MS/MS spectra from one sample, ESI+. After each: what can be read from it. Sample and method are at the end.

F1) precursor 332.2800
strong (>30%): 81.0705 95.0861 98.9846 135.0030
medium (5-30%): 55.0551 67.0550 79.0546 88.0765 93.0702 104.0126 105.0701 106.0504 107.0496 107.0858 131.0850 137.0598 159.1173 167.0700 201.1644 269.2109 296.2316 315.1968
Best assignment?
By mass alone: 107.0858 C8H11+, 107.0496 C7H7O+, 106.0504 C3H8NO3+, 105.0701 C8H9+, 95.0861 C7H11+, 93.0702 C7H9+, 88.0765 C4H10NO+, 81.0705 C6H9+, 79.0546 C6H7+, 67.0550 C5H7+. Retention time: 1027 s.

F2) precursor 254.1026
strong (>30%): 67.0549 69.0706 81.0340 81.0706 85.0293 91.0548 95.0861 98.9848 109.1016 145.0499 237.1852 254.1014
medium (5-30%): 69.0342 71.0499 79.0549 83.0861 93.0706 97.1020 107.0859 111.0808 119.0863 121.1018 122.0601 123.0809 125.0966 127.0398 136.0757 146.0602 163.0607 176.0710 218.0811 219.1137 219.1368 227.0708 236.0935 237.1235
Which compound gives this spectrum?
Losses from the precursor: H2O to 236.0935, 2 H2O to 218.0811, C5H8O4 to 122.0601. By mass alone: 127.0398 C6H7O3+, 125.0966 C8H13O+, 123.0809 C8H11O+, 121.1018 C9H13+, 119.0863 C9H11+, 111.0808 C7H11O+, 109.1016 C8H13+, 107.0859 C8H11+, 97.1020 C7H13+, 95.0861 C7H11+, 93.0706 C7H9+, 91.0548 C7H7+, 85.0293 C4H5O2+, 83.0861 C6H11+, 81.0706 C6H9+, 81.0340 C5H5O+, 79.0549 C6H7+, 71.0499 C4H7O+, 69.0706 C5H9+, 69.0342 C4H5O+, 67.0549 C5H7+. Retention time: 1020 s.

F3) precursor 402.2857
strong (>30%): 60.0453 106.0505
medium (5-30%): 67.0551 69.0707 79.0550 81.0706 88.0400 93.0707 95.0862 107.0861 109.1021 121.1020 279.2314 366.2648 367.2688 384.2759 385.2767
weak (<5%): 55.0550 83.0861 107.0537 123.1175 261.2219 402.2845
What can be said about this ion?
Ion C21H40NO6+, likely [M+H]+ of C21H39NO6; structure open. Retention time: 1107 s.
Assigned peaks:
  402.2845 C21H40NO6+ (precursor)
  384.2759 C21H38NO5+ loss of H2O
  366.2648 C21H36NO4+ loss of 2 H2O
  261.2219 C18H29O+
  121.1020 C9H13+
  109.1021 C8H13+
  107.0861 C8H11+
  106.0505 C3H8NO3+
  95.0862 C7H11+
  93.0707 C7H9+
  88.0400 C3H6NO2+
  81.0706 C6H9+
  79.0550 C6H7+
  69.0707 C5H9+
  67.0551 C5H7+
  60.0453 C2H6NO+

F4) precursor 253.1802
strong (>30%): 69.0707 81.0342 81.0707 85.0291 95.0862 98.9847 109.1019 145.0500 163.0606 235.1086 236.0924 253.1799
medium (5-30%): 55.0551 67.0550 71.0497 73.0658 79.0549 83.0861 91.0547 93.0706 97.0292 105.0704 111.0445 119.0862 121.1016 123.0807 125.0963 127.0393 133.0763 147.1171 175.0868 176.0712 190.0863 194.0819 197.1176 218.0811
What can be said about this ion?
Losses from the precursor: C4H8 to 197.1176. By mass alone: 127.0393 C6H7O3+, 125.0963 C8H13O+, 123.0807 C8H11O+, 121.1016 C9H13+, 119.0862 C9H11+, 111.0445 C6H7O2+, 109.1019 C8H13+, 105.0704 C8H9+, 97.0292 C5H5O2+, 95.0862 C7H11+, 93.0706 C7H9+, 91.0547 C7H7+, 85.0291 C4H5O2+, 83.0861 C6H11+, 81.0707 C6H9+, 81.0342 C5H5O+, 79.0549 C6H7+, 71.0497 C4H7O+, 69.0707 C5H9+, 67.0550 C5H7+. Retention time: 1021 s.

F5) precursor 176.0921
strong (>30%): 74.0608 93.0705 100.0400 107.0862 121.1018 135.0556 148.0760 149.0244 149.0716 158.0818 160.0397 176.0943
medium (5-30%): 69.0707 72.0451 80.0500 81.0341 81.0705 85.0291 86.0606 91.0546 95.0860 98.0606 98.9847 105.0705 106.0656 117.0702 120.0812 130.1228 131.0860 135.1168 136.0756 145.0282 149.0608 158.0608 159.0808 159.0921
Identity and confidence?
Losses from the precursor: H2O to 158.0818, C3H9NO2 to 85.0291. By mass alone: 158.0818 C7H12NO3+, 107.0862 C8H11+, 100.0400 C4H6NO2+, 98.0606 C5H8NO+, 86.0606 C4H8NO+, 85.0291 C4H5O2+, 74.0608 C3H8NO+, 72.0451 C3H6NO+, 69.0707 C5H9+. Retention time: 1090 s.

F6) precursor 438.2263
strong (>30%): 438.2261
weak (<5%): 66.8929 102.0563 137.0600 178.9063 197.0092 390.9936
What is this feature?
Ion formula probably C21H37KNO6+. Another ion of the same compound would help confirm this. Retention time: 1047 s.

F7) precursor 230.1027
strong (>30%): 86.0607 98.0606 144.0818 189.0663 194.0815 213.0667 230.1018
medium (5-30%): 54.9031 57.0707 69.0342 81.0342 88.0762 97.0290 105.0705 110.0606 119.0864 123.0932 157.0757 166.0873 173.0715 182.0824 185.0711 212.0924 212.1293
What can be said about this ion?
Losses from the precursor: H2O to 212.0924, 2 H2O to 194.0815, CH2O2 + H2O to 166.0873, C5H8O4 to 98.0606. By mass alone: 173.0715 C10H9N2O+, 166.0873 C9H12NO2+, 144.0818 C10H10N+, 110.0606 C6H8NO+, 98.0606 C5H8NO+, 97.0290 C5H5O2+, 88.0762 C4H10NO+, 86.0607 C4H8NO+, 81.0342 C5H5O+, 69.0342 C4H5O+. Retention time: 1134 s.

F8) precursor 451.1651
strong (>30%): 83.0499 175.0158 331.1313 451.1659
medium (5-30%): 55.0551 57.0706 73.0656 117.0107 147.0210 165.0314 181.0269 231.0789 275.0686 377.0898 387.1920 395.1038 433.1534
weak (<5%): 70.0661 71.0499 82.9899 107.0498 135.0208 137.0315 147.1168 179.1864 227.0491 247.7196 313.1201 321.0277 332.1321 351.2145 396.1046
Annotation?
Ion formula probably C19H33O8P2+. Retention time: 1089 s.
Assigned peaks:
  451.1659 C19H33O8P2+ (precursor)
  395.1038 C15H25O8P2+ loss of C4H8
  231.0789 C10H16O4P+
  181.0269 C5H10O5P+
  175.0158 C6H8O4P+
  165.0314 C5H10O4P+
  147.1168 C11H15+
  147.0210 C5H8O3P+
  135.0208 C4H8O3P+
  107.0498 C7H7O+
  83.0499 C5H7O+
  82.9899 H4O3P+
  73.0656 C4H9O+
  71.0499 C4H7O+
  57.0706 C4H9+
  55.0551 C4H7+

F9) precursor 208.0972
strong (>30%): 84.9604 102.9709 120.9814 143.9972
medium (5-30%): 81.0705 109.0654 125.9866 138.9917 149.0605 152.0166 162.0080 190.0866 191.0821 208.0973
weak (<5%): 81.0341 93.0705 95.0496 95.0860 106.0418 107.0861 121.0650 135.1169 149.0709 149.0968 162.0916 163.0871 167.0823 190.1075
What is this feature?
Ion formula probably C11H14NO3+. This spectrum alone may not be enough to confirm it. Some main peaks are unassigned, so the spectrum may be mixed. Retention time: 1062 s.

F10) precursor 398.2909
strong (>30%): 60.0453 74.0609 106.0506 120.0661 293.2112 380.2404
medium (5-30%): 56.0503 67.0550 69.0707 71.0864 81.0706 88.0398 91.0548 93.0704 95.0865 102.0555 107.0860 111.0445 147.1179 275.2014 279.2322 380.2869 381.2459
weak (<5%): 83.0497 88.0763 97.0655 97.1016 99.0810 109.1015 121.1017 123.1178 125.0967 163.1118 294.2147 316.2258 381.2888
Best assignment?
Tentatively the lipid FA 18:1 amide of aspartic acid (C22H39NO5, [M+H]+). Retention time: 1126 s.
Assigned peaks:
  147.1179 C11H15+
  125.0967 C8H13O+
  120.0661 C4H10NO3+
  111.0445 C6H7O2+
  109.1015 C8H13+
  107.0860 C8H11+
  106.0506 C3H8NO3+
  102.0555 C4H8NO2+
  97.1016 C7H13+
  97.0655 C6H9O+
  95.0865 C7H11+
  93.0704 C7H9+
  91.0548 C7H7+
  88.0398 C3H6NO2+
  83.0497 C5H7O+
  81.0706 C6H9+
  74.0609 C3H8NO+
  71.0864 C5H11+
  69.0707 C5H9+
  67.0550 C5H7+
  60.0453 C2H6NO+
  56.0503 C3H6N+

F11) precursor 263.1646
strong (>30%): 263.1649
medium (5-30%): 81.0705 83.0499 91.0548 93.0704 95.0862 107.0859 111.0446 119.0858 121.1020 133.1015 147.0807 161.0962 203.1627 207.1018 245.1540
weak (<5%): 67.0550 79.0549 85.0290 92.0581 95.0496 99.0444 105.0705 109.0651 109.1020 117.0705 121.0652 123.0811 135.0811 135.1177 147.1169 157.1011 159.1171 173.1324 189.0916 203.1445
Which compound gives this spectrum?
Ion formula C16H23O3+; adduct and structure open. Retention time: 1039 s.
Assigned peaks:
  263.1649 C16H23O3+ (precursor)
  245.1540 C16H21O2+ loss of H2O
  207.1018 C12H15O3+ loss of C4H8
  203.1445 C14H19O+ loss of C2H4O2
  189.0916 C12H13O2+ loss of C4H10O
  173.1324 C13H17+ loss of C3H6O3
  161.0962 C11H13O+
  159.1171 C12H15+
  157.1011 C12H13+
  147.1169 C11H15+
  147.0807 C10H11O+
  135.1177 C10H15+
  135.0811 C9H11O+
  133.1015 C10H13+
  123.0811 C8H11O+
  121.1020 C9H13+
  121.0652 C8H9O+
  119.0858 C9H11+
  117.0705 C9H9+
  111.0446 C6H7O2+
  109.1020 C8H13+
  109.0651 C7H9O+
  107.0859 C8H11+
  105.0705 C8H9+
  99.0444 C5H7O2+
  95.0862 C7H11+
  95.0496 C6H7O+
  93.0704 C7H9+
  91.0548 C7H7+
  85.0290 C4H5O2+
  83.0499 C5H7O+
  81.0705 C6H9+
  79.0549 C6H7+
  67.0550 C5H7+

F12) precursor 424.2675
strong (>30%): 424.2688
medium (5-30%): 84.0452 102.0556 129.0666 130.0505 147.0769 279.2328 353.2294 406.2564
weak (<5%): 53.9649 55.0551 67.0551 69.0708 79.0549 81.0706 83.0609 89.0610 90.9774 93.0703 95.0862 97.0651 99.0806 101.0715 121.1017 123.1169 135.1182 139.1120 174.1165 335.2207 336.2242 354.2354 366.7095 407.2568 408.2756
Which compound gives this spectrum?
Ion C21H39NNaO6+, likely [M+Na]+ of C21H39NO6; structure open. This scan alone may not settle the call. Retention time: 1065 s.
Assigned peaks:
  424.2688 C21H39NNaO6+ (precursor)
  335.2207 C18H32NaO4+ loss of C3H7NO2
  279.2328 C18H31O2+
  139.1120 C9H15O+
  135.1182 C10H15+
  130.0505 C5H8NO3+
  123.1169 C9H15+
  121.1017 C9H13+
  102.0556 C4H8NO2+
  99.0806 C6H11O+
  97.0651 C6H9O+
  95.0862 C7H11+
  93.0703 C7H9+
  84.0452 C4H6NO+
  81.0706 C6H9+
  79.0549 C6H7+
  69.0708 C5H9+
  67.0551 C5H7+
  55.0551 C4H7+

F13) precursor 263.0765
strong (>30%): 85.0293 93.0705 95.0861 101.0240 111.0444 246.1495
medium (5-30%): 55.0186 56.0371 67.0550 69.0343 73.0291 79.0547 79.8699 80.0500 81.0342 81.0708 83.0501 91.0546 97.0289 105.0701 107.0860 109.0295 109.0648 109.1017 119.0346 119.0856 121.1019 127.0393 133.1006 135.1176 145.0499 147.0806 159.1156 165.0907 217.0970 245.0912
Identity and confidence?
Ion formula probably C10H15O8+. Retention time: 1120 s.
Assigned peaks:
  145.0499 C6H9O4+
  127.0393 C6H7O3+
  119.0346 C4H7O4+
  111.0444 C6H7O2+
  109.0648 C7H9O+
  109.0295 C6H5O2+
  107.0860 C8H11+
  105.0701 C8H9+
  101.0240 C4H5O3+
  97.0289 C5H5O2+
  95.0861 C7H11+
  93.0705 C7H9+
  91.0546 C7H7+
  85.0293 C4H5O2+
  83.0501 C5H7O+
  81.0708 C6H9+
  81.0342 C5H5O+
  79.0547 C6H7+
  73.0291 C3H5O2+
  69.0343 C4H5O+
  67.0550 C5H7+
  55.0186 C3H3O+

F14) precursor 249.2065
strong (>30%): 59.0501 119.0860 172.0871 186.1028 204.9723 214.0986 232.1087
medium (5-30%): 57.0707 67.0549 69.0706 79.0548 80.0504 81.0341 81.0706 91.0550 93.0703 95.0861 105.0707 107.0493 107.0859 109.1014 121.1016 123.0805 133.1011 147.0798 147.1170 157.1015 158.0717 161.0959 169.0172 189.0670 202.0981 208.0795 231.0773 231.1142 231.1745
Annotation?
Ion formula probably C13H29O4+. Retention time: 1053 s.
Assigned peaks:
  147.1170 C11H15+
  133.1011 C10H13+
  123.0805 C8H11O+
  121.1016 C9H13+
  119.0860 C9H11+
  109.1014 C8H13+
  107.0859 C8H11+
  105.0707 C8H9+
  95.0861 C7H11+
  93.0703 C7H9+
  91.0550 C7H7+
  81.0706 C6H9+
  81.0341 C5H5O+
  79.0548 C6H7+
  69.0706 C5H9+
  67.0549 C5H7+
  59.0501 C3H7O+
  57.0707 C4H9+

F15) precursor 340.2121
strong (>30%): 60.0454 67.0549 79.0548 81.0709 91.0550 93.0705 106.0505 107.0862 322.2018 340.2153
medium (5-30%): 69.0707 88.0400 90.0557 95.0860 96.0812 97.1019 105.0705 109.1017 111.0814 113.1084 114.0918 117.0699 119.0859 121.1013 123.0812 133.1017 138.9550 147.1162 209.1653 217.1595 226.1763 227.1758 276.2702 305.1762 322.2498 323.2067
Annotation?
Ion formula probably C18H30NO5+. Retention time: 1021 s.
Assigned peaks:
  340.2153 C18H30NO5+ (precursor)
  305.1762 C18H25O4+ loss of H2O + NH3
  217.1595 C15H21O+
  133.1017 C10H13+
  123.0812 C8H11O+
  121.1013 C9H13+
  119.0859 C9H11+
  117.0699 C9H9+
  114.0918 C6H12NO+
  111.0814 C7H11O+
  109.1017 C8H13+
  107.0862 C8H11+
  106.0505 C3H8NO3+
  105.0705 C8H9+
  97.1019 C7H13+
  96.0812 C6H10N+
  95.0860 C7H11+
  93.0705 C7H9+
  91.0550 C7H7+
  90.0557 C3H8NO2+
  88.0400 C3H6NO2+
  81.0709 C6H9+
  79.0548 C6H7+
  69.0707 C5H9+
  67.0549 C5H7+
  60.0454 C2H6NO+

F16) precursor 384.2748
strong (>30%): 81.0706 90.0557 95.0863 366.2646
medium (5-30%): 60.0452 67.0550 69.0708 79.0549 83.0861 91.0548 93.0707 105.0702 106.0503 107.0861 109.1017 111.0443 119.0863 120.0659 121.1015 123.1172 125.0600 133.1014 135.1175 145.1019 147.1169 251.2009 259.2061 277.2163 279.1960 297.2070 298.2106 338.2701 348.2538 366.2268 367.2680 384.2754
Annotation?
Ion C21H38NO5+, likely [M+H]+ of C21H37NO5; structure open. Retention time: 1063 s.
Assigned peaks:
  384.2754 C21H38NO5+ (precursor)
  338.2701 C20H36NO3+ loss of CH2O2
  297.2070 C17H29O4+ loss of C4H9NO
  279.1960 C17H27O3+
  259.2061 C18H27O+
  251.2009 C16H27O2+
  147.1169 C11H15+
  145.1019 C11H13+
  135.1175 C10H15+
  133.1014 C10H13+
  125.0600 C7H9O2+
  123.1172 C9H15+
  121.1015 C9H13+
  120.0659 C4H10NO3+
  119.0863 C9H11+
  111.0443 C6H7O2+
  109.1017 C8H13+
  107.0861 C8H11+
  106.0503 C3H8NO3+
  105.0702 C8H9+
  95.0863 C7H11+
  93.0707 C7H9+
  91.0548 C7H7+
  90.0557 C3H8NO2+
  83.0861 C6H11+
  81.0706 C6H9+
  79.0549 C6H7+
  69.0708 C5H9+
  67.0550 C5H7+
  60.0452 C2H6NO+

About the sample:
Sample origin: Cyrtopodium glutiniferum
MS platform: Q Exactive Plus
Preparation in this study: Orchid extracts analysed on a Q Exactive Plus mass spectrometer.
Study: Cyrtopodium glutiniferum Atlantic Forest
